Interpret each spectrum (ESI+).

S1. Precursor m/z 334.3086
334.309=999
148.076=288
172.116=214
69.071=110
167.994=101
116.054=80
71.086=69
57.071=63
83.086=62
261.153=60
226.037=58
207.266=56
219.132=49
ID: Ion formula C20H41NNaO+; adduct and structure open. This ion alone may not settle the call. tR 0.8 min.

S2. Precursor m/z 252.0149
167.994=999 [C7H6NS2+ loss of C4H4O2]
252.015=307 [C11H10NO2S2+ precursor]
89.060=128
234.004=93 [C11H8NOS2+ loss of H2O]
113.060=63
85.029=60 [C4H5O2+ loss of C7H5NS2]
236.062=48
123.081=40
168.997=39
237.045=29
133.086=22
151.966=19
57.071=19
233.100=18
101.097=17
178.051=15
193.123=14
205.069=13
166.086=12
121.101=12
189.128=11
83.086=11
123.042=10
125.060=10
237.065=10
ID: Tentative composition C11H10NO2S2+. Class: Benzothiazoles. tR 10.8 min.
Possible structures for C11H9NO2S2 [M+H]+ (probability): 4-(1,3-benzothiazol-2-ylsulfanyl)but-2-enoic acid, O=C(O)C=CCSc1nc2ccccc2s1 33% | S-(1,3-benzothiazol-2-yl) 3-oxobutanethioate, CC(=O)CC(=O)Sc1nc2ccccc2s1 6% | other 61%

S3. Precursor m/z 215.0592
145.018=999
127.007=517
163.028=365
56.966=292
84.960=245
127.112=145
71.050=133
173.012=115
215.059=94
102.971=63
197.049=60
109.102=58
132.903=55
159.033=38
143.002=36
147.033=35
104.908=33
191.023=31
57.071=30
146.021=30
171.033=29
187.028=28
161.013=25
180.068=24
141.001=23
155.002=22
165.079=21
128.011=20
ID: Likely calcium adduct ion: CaC8H15O4+. tR 2.6 min.

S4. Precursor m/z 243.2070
243.207=999 [C13H27N2O2+ precursor]
58.066=809 [C3H8N+ loss of C10H19NO2]
170.118=344 [C9H16NO2+ loss of C4H11N]
128.071=284 [C6H10NO2+ loss of C7H17N]
130.159=163 [C8H20N+ loss of C5H7NO2]
123.117=133 [C9H15+ loss of C4H12N2O2]
140.144=78 [C9H18N+ loss of C4H9NO2]
97.065=43 [C6H9O+ loss of C7H18N2O]
184.134=41 [C10H18NO2+ loss of C3H9N]
201.160=27
115.076=23
171.121=22
84.082=19
226.181=19
95.086=18
142.159=18
109.102=17
144.102=17
137.096=15
109.065=14
215.059=14
59.069=13
167.071=13
225.005=12
123.081=12
139.076=12
71.050=10
ID: Tentative composition C13H27N2O2+. tR 6.9 min.
Possible structures for C13H26N2O2 [M+H]+ (probability): propan-2-yl N-(2,2,6,6-tetramethylpiperidin-4-yl)carbamate, CC(C)OC(=O)NC1CC(C)(C)NC(C)(C)C1 25% | CCCOC(=O)NC1CC(C)(C)NC(C)(C)C1 (in silico) 3% | other 72%

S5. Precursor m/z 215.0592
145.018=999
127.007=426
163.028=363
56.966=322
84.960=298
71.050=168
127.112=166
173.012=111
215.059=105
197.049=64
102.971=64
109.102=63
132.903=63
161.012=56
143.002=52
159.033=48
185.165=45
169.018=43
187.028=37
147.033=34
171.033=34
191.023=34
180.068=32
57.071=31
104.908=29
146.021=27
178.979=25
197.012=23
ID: Likely calcium adduct ion: CaC8H15O4+. tR 2.1 min.

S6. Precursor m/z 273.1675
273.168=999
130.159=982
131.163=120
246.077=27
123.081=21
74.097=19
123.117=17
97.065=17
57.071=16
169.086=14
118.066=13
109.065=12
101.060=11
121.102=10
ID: Ion formula C12H26NaO5+; adduct and structure open. This ion alone may not settle the call. Some main peaks are unassigned, so the spectrum may be mixed. tR 7.6 min.

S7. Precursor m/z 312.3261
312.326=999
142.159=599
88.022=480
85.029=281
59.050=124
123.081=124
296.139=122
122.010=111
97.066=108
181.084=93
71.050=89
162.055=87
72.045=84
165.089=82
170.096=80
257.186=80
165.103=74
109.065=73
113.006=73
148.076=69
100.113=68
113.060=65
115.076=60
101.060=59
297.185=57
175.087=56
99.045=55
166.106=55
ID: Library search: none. No formula scored well. Small ions: 142.159 C9H20N+, 100.113 C6H14N+, 85.029 C4H5O2+, 72.045 C3H6NO+, 59.050 C3H7O+. tR 7.6 min.

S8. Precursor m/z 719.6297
378.301=999 [C23H40NO3+]
116.071=356 [C5H10NO2+]
719.631=286 [C44H83N2O5+ precursor]
70.066=180 [C4H8N+]
437.375=131 [C26H49N2O3+]
379.304=106
60.082=97 [C3H10N+]
263.237=52
95.086=51 [C7H11+]
71.050=44 [C4H7O+]
81.071=42 [C6H9+]
334.311=36
109.102=35
332.295=32
83.086=30
67.055=26
69.071=22
88.076=21
396.313=19
114.055=18
438.379=17
97.102=17
123.117=17
121.102=17
74.024=15
245.227=13
107.086=12
149.133=11
ID: Tentative composition C44H83N2O5+. tR 0.7 min.

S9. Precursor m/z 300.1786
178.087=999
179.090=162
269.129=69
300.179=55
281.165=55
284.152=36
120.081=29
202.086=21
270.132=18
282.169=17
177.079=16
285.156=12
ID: Tentative composition C15H26NO5+. A better scan would help confirm this. Some main peaks are unassigned, so the spectrum may be mixed. tR 8.9 min.

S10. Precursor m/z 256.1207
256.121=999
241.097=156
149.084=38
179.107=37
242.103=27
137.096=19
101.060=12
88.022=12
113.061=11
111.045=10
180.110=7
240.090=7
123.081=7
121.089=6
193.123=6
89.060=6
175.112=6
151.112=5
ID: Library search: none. Ranked ion formulas (unconfirmed): C12H19ClN3O+ (83% of fragment height). tR 9.0 min.

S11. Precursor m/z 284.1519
284.152=999 [C15H18N5O+ precursor]
270.137=733 [C14H16N5O+ loss of CH2]
269.129=556
255.113=161
238.087=92
240.102=74
239.094=57 [C13H11N4O+ loss of C2H7N]
252.102=53
188.071=50
253.110=47 [C14H13N4O+ loss of CH5N]
121.089=30
70.066=29 [C4H8N+]
109.089=28
201.079=25
134.097=21
268.085=21
225.138=19
96.081=18
122.097=17
239.155=15
194.096=14
208.113=14
110.097=14
268.121=13
196.113=12
256.117=12
94.066=11
224.131=11
ID: Tentative composition C15H18N5O+. tR 11.0 min.

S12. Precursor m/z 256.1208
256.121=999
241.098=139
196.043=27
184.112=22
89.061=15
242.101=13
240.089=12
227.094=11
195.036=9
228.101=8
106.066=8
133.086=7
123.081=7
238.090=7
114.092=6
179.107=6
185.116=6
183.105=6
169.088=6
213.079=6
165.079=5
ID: Likely calcium adduct ion: CaC9H23NO3Na+. tR 8.1 min.

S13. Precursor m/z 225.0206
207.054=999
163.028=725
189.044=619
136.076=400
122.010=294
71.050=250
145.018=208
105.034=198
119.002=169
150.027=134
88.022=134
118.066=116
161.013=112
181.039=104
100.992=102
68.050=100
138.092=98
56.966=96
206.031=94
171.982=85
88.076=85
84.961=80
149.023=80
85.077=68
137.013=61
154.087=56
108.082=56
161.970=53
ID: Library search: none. No formula scored well. Losses from the precursor: HCl to 189.044. Small ions: 85.077 C4H9N2+, 68.050 C4H6N+. tR 1.1 min.

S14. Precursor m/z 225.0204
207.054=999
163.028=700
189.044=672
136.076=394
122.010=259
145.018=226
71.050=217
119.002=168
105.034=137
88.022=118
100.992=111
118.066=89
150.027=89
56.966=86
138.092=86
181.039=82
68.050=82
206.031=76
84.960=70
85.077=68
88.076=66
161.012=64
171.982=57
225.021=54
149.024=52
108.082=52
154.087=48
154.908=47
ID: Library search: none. No formula scored well. Losses from the precursor: HCl to 189.044. Small ions: 85.077 C4H9N2+, 68.050 C4H6N+. tR 1.6 min.

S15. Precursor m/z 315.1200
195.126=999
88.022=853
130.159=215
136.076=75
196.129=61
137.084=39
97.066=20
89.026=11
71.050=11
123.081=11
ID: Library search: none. Ranked ion formulas (unconfirmed): C14H23N2O2S2+ (100% of fragment height). Small ions: 130.159 C8H20N+. tR 6.9 min.

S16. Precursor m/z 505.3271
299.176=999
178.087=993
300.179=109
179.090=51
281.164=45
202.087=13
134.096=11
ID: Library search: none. Ranked ion formulas (unconfirmed): C28H45N2O6+ (92% of fragment height). tR 9.1 min.

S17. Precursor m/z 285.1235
134.060=999 [C8H8NO+ loss of C8H9NO2]
149.084=165
178.050=153 [C9H8NO3+ loss of C7H9N]
178.087=119 [C10H12NO2+ loss of C6H5NO]
152.071=81 [C8H10NO2+ loss of C8H7NO]
285.124=59 [C16H17N2O3+ precursor]
120.081=46 [C8H10N+ loss of C8H7NO3]
135.064=45
269.129=38
97.065=37
164.071=32
147.092=32
177.079=21
113.060=21
202.087=20
225.004=19
134.096=17
150.055=17
269.069=16
271.085=16
270.134=16
176.071=16
132.081=15
241.074=15
123.081=14
225.139=13
196.043=13
101.060=12
ID: C16H17N2O3+; most likely C16H16N2O3 as [M+H]+. No structure assigned. tR 9.4 min.
Possible structures for C16H16N2O3 [M+H]+ (probability): [2-(methylamino)benzoyl] 2-(methylamino)benzoate, CNc1ccccc1C(=O)OC(=O)c1ccccc1NC 10% | other 90%

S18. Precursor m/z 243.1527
123.117=999 [C9H15+ loss of C3H8N2OS]
58.066=770 [C3H8N+ loss of C9H15NOS]
243.153=376 [C12H23N2OS+ precursor]
226.126=331 [C12H20NOS+ loss of NH3]
170.064=322 [C8H12NOS+ loss of C4H11N]
199.042=57
186.095=53 [C9H16NOS+ loss of C3H7N]
167.070=50
97.066=50 [C6H9O+ loss of C6H14N2S]
124.120=48
81.071=43 [C6H9+ loss of C6H14N2OS]
225.003=31
227.130=31
172.973=26
171.067=26
167.107=23
137.097=22
179.107=21
101.042=21
170.118=21
111.044=20
123.081=19
140.144=18
95.086=17
136.076=16
109.065=14
94.066=13
115.076=13
ID: C12H23N2OS+; most likely C12H22N2OS as [M+H]+. No structure assigned. tR 7.8 min.

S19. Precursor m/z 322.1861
99.045=999 [C5H7O2+]
97.065=831 [C6H9O+]
71.050=388 [C4H7O+]
95.086=260 [C7H11+]
57.034=259 [C3H5O+]
55.055=232 [C4H7+]
123.081=219 [C8H11O+ loss of C6H17NO6]
73.066=213 [C4H9O+]
113.060=209 [C6H9O2+]
111.081=203 [C7H11O+]
79.055=172 [C6H7+]
280.047=161
67.055=157 [C5H7+]
117.091=147 [C6H13O2+]
69.071=131 [C5H9+]
59.050=128 [C3H7O+]
85.066=124 [C5H9O+]
149.084=121
81.070=115 [C6H9+]
115.076=110 [C6H11O2+]
166.087=109 [C9H12NO2+ loss of C5H16O5]
58.042=103
95.050=102 [C6H7O+]
101.060=90 [C5H9O2+]
109.102=89 [C8H13+]
93.070=86 [C7H9+]
99.081=79 [C6H11O+]
125.060=76 [C7H9O2+ loss of C7H19NO5]
ID: Tentative composition C14H28NO7+. tR 10.8 min.

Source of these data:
Source given for the study: environmental samples
Method: hydroxyl derivatization
Data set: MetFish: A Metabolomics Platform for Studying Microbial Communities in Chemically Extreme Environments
